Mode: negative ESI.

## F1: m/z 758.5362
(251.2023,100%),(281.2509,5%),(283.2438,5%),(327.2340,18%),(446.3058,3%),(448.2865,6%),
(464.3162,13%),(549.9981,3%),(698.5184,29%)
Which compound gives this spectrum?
Tentative composition C41H77NO9P-. Retention time: 574 s. CE 25.
Peak formulas, by exact mass: 464.3162 = C23H47NO6P- | 327.2340 = C22H31O2- | 283.2438 = C21H31- | 251.2023 = C16H27O2-

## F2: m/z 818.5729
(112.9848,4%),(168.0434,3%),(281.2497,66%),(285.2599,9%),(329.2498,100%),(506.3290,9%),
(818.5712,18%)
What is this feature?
Likely formula C47H82NO8P ([M-H]-, ion C47H81NO8P-). Class: Glycerophospholipids. Retention time: 575 s. CE 25.
Chance of each structure for C47H82NO8P [M-H]-: CCCCCC=CCC=CCC=CCC=CCC=CCCC(=O)OC(COC(=O)CCCCCCCC=CCCCCCCCC)COP(=O)(O)OCCN(C)C: 0.30 | CCCCCC=CCC=CCC=CCC=CCC=CCCC(=O)OCC(COP(=O)(O)OCCN(C)C)OC(=O)CCCCCCCC=CCCCCCCCC: 0.11 | other: 0.59
Peak formulas, by exact mass: 818.5712 = precursor | 329.2498 = C22H33O2- | 285.2599 = C21H33- | 281.2497 = C18H33O2-

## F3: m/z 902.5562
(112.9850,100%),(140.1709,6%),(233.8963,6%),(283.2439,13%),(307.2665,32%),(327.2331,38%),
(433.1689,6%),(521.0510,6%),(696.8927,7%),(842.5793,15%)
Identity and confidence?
Tentative composition C48H82NNaO11P-. This ion alone may not settle the call. Retention time: 577 s. CE 25.
Peak formulas, by exact mass: 327.2331 = C22H31O2- | 283.2439 = C21H31- | 112.9850 = C2H2NaO4-

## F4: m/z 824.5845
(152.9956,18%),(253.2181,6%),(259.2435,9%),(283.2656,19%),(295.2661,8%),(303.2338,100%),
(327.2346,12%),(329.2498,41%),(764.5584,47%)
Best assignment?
Tentative composition C46H83NO9P-. Retention time: 577 s. CE 25.
Peak formulas, by exact mass: 329.2498 = C22H33O2- | 327.2346 = C22H31O2- | 303.2338 = C20H31O2- | 295.2661 = C19H35O2- | 283.2656 = C18H35O2- | 259.2435 = C19H31- | 253.2181 = C16H29O2- | 152.9956 = C3H6O5P-

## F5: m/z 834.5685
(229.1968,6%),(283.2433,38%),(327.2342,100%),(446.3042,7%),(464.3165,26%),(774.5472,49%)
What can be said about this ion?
Probably PC O-38:7, C46H80NO7P, as [M+HCOO]-. Retention time: 577 s. CE 25.
Peak formulas, by exact mass: 774.5472 = C45H77NO7P- | 464.3165 = C23H47NO6P- | 446.3042 = C23H45NO5P- | 327.2342 = C22H31O2- | 283.2433 = C21H31- | 229.1968 = C17H25-

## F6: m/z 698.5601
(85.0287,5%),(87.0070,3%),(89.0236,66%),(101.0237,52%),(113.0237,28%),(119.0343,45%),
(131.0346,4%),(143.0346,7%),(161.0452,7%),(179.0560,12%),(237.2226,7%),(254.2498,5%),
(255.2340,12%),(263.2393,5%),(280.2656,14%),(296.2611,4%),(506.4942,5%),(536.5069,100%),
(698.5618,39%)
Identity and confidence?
Likely formula C40H77NO8 ([M-H]-, ion C40H76NO8-). Retention time: 579 s. CE 25.

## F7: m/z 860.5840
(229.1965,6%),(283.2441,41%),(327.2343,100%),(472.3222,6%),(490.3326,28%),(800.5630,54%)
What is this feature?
Tentatively the lipid PC O-40:8 (C48H82NO7P, [M+HCOO]-). Retention time: 579 s. CE 25.
Peak formulas, by exact mass: 800.5630 = C47H79NO7P- | 490.3326 = C25H49NO6P- | 327.2343 = C22H31O2- | 283.2441 = C21H31- | 229.1965 = C17H25-

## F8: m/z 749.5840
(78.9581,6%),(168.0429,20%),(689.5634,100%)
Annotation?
Likely formula C39H81N2O6P ([M+HCOO]-, ion C40H82N2O8P-). Class: Sphingolipids. Retention time: 580 s. CE 25.
Peak formulas, by exact mass: 689.5634 = C38H78N2O6P- | 168.0429 = C4H11NO4P-

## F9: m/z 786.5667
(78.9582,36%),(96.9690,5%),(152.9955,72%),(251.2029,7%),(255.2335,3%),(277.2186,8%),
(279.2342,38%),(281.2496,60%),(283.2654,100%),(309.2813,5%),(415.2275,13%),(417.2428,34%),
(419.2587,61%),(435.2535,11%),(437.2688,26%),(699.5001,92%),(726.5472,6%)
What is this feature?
Tentative composition C43H81NO9P-. The spectrum may be mixed. Retention time: 586 s. CE 25.
Peak formulas, by exact mass: 726.5472 = C41H77NO7P- | 699.5001 = C39H72O8P- | 437.2688 = C21H42O7P- | 435.2535 = C21H40O7P- | 419.2587 = C21H40O6P- | 417.2428 = C21H38O6P- | 415.2275 = C21H36O6P- | 309.2813 = C20H37O2- | 283.2654 = C18H35O2- | 281.2496 = C18H33O2- | 279.2342 = C18H31O2- | 277.2186 = C18H29O2- | 251.2029 = C16H27O2- | 152.9955 = C3H6O5P- | 96.9690 = H2O4P-

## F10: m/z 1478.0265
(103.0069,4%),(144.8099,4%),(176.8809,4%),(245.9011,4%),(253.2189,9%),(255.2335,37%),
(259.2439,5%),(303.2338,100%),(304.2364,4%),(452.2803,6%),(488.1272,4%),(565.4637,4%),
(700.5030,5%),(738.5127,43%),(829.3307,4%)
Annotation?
Tentatively the lipid PE 36:4 (C41H74NO8P, [2M-H]-). This ion alone may not settle the call. Retention time: 587 s. CE 25.
Peak formulas, by exact mass: 452.2803 = C21H43NO7P- | 303.2338 = C20H31O2- | 259.2439 = C19H31- | 255.2335 = C16H31O2- | 253.2189 = C16H29O2-

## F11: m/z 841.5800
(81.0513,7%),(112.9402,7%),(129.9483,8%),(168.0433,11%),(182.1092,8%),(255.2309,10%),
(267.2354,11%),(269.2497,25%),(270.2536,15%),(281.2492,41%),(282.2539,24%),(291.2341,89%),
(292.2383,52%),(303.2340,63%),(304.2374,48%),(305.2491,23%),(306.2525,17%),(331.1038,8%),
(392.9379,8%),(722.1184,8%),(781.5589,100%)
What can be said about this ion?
Tentative composition C46H83NO10P-. The selected precursor is its M+1 isotope peak. Retention time: 589 s. CE 25.

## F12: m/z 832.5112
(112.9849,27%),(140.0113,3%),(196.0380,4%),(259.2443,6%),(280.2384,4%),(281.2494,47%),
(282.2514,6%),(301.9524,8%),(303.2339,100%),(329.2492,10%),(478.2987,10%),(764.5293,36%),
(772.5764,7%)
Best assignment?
Probably PE 38:5, C43H76NO8P, as [M-H+HCOONa]-. This ion alone may not settle the call. Retention time: 590 s. CE 25.
Peak formulas, by exact mass: 329.2492 = C22H33O2- | 303.2339 = C20H31O2- | 281.2494 = C18H33O2- | 259.2443 = C19H31-

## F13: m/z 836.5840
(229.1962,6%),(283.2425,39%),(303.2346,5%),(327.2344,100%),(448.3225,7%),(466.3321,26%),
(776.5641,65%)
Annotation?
Tentatively the lipid PC O-38:6 (C46H82NO7P, [M+HCOO]-). Retention time: 591 s. CE 25.
Peak formulas, by exact mass: 776.5641 = C45H79NO7P- | 466.3321 = C23H49NO6P- | 327.2344 = C22H31O2- | 303.2346 = C20H31O2- | 229.1962 = C17H25-

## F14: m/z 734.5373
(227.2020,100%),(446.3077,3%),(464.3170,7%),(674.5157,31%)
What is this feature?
Tentatively the lipid PC O-30:1 (C38H76NO7P, [M+HCOO]-). Retention time: 591 s. CE 25.
Peak formulas, by exact mass: 674.5157 = C37H73NO7P- | 464.3170 = C23H47NO6P- | 227.2020 = C14H27O2-

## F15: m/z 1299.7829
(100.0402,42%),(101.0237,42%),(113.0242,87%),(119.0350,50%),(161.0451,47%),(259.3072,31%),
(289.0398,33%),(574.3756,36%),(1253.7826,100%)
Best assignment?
Likely formula C62H114N2O23 ([M+HCOO]-, ion C63H115N2O25-). Retention time: 593 s. CE 25.
Chance of each structure for C62H114N2O23 [M+HCOO]-: GA1 d18:1/18:0, CCCCCCCCCCCCCC=CC(O)C(COC1OC(CO)C(OC2OC(CO)C(OC3OC(CO)C(O)C(OC4OC(CO)C(O)C(O)C4O)C3NC(C)=O)C(O)C2O)C(O)C1O)NC(=O)CCCCCCCCCCCCCCCCC: 0.20 | other: 0.80
Peak formulas, by exact mass: 161.0451 = C6H9O5- | 119.0350 = C4H7O4- | 113.0242 = C5H5O3- | 101.0237 = C4H5O3- | 100.0402 = C4H6NO2-

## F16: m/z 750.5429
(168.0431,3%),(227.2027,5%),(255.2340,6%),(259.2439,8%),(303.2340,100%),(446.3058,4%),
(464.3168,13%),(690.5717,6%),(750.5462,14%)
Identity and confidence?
Unassigned. Retention time: 593 s. CE 25.

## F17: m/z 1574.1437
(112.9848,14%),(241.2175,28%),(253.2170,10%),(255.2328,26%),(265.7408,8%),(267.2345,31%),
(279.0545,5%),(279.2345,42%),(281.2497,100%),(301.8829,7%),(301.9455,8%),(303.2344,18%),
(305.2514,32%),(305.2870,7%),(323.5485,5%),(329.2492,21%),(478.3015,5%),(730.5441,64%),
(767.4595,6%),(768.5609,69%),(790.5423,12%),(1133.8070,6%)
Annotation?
Probably PS O-37:2, C43H82NO9P, as [2M-H]-. This ion alone may not settle the call. Retention time: 595 s. CE 25.
Peak formulas, by exact mass: 329.2492 = C22H33O2- | 303.2344 = C20H31O2- | 281.2497 = C18H33O2- | 279.2345 = C18H31O2- | 279.0545 = C12H12N2O4P- | 267.2345 = C17H31O2- | 255.2328 = C16H31O2- | 241.2175 = C15H29O2-

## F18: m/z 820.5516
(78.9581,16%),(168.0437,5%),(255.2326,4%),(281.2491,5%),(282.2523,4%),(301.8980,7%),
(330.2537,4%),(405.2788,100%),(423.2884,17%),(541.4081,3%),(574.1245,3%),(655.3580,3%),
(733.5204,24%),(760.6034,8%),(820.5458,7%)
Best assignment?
Tentatively the lipid PS O-40:6 (C46H80NO9P, [M-H]-). Retention time: 596 s. CE 25.
Peak formulas, by exact mass: 820.5458 = precursor | 733.5204 = C43H74O7P- | 423.2884 = C21H44O6P- | 405.2788 = C21H42O5P- | 281.2491 = C18H33O2- | 168.0437 = C4H11NO4P-

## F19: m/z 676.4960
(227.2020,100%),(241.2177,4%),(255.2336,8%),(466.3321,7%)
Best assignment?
Likely formula C36H72NO8P ([M-H]-, ion C36H71NO8P-). The spectrum may be mixed. Retention time: 598 s. CE 25.
Peak formulas, by exact mass: 466.3321 = C23H49NO6P- | 255.2336 = C16H31O2- | 227.2020 = C14H27O2-

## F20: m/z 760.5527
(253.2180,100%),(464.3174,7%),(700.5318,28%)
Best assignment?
Likely formula C40H78NO7P ([M+HCOO]-, ion C41H79NO9P-). Retention time: 598 s. CE 25.
Peak formulas, by exact mass: 700.5318 = C39H75NO7P- | 464.3174 = C23H47NO6P- | 253.2180 = C16H29O2-

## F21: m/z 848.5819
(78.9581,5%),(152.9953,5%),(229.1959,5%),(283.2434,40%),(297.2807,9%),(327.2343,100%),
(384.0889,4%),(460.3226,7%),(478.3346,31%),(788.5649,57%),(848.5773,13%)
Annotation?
Likely formula C47H82NO7P ([M+HCOO]-, ion C48H83NO9P-). Retention time: 599 s. CE 25.
Peak formulas, by exact mass: 848.5773 = precursor | 478.3346 = C31H44NO3- | 460.3226 = C31H42NO2- | 327.2343 = C22H31O2- | 297.2807 = C19H37O2- | 283.2434 = C21H31- | 152.9953 = C3H6O5P-

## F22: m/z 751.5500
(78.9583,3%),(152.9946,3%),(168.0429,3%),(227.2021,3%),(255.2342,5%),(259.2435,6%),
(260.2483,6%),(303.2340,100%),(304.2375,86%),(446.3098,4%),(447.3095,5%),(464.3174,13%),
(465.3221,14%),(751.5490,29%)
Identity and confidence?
Lipid PE O-38:5 (C43H78NO7P, [M-H]-); chains and positions are not fixed. The selected precursor is its M+1 isotope peak. Retention time: 601 s. CE 25.

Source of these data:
Source: Homo sapiens
Mass spectrometer: ABI Sciex 6600 TripleTOF
Genotype: circLARP2 knockout
Material: Cultured cells
Strain: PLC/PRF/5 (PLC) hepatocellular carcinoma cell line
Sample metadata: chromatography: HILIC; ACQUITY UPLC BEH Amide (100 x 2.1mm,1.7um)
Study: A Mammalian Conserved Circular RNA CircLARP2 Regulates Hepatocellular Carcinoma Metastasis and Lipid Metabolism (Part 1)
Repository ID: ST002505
